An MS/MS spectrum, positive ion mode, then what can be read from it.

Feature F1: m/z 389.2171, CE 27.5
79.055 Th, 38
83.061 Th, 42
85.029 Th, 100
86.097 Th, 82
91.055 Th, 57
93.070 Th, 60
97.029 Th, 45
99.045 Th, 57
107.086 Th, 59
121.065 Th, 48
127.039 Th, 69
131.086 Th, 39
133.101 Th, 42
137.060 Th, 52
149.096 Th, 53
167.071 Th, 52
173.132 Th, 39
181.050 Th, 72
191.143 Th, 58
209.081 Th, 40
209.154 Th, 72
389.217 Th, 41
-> Losses from the precursor: C6H12O6 to 209.154. Low-mass fragments fit 149.096 C10H13O+, 133.101 C10H13+, 131.086 C10H11+, 127.039 C6H7O3+, 121.065 C8H9O+, 107.086 C8H11+, 99.045 C5H7O2+, 97.029 C5H5O2+, 93.070 C7H9+, 85.029 C4H5O2+, 83.061 C4H7N2+, 79.055 C6H7+. No confident formula. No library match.

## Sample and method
Source given for the study: Platycodon grandiflorus
MS platform: Q Exactive
Dataset: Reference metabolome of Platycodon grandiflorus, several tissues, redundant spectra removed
